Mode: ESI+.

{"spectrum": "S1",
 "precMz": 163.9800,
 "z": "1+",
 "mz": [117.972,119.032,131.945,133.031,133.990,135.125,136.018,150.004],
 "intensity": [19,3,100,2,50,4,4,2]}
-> Reads as inorganic or metal-containing ion. This scan alone may not settle the call. RT 19.9 min.

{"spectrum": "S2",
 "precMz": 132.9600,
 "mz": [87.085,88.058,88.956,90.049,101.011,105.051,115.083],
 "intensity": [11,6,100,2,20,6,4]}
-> Reads as inorganic or metal-containing ion. This scan alone may not settle the call. RT 19.9 min.

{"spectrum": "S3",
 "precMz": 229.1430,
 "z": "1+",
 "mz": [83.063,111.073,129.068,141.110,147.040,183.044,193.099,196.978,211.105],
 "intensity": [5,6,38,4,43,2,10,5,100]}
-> Best ion formula, uncertain: C12H21O4+. This scan alone may not settle the call. Much of the strong signal is not assigned to this ion. RT 19.9 min.

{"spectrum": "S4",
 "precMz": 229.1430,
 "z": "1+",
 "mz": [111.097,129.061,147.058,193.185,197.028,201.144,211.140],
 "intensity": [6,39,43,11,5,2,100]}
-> Best ion formula, uncertain: C12H21O4+. This scan alone may not settle the call. Much of the strong signal is not assigned to this ion. RT 19.9 min.

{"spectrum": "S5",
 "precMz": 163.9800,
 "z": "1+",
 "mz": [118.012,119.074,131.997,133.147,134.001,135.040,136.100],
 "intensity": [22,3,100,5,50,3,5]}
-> Reads as inorganic or metal-containing ion. This scan alone may not settle the call. RT 19.9 min.

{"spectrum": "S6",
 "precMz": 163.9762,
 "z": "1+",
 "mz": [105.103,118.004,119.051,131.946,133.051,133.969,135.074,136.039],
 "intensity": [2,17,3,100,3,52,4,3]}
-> Reads as inorganic or metal-containing ion. This scan alone may not settle the call. RT 20.0 min.

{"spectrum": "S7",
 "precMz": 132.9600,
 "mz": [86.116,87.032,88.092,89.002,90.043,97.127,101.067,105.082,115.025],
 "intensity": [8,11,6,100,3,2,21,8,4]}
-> Reads as inorganic or metal-containing ion. This scan alone may not settle the call. RT 20.0 min.

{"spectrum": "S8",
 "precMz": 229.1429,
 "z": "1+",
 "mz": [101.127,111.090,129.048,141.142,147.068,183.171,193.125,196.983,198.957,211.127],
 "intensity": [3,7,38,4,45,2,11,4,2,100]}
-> Best ion formula, uncertain: C12H21O4+. This scan alone may not settle the call. Much of the strong signal is not assigned to this ion. RT 20.0 min.

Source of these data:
Organism or sample type: Homo sapiens
MS platform: LTQ Orbitrap Velos (Thermo Scientific)
Material: maternal plasma
Data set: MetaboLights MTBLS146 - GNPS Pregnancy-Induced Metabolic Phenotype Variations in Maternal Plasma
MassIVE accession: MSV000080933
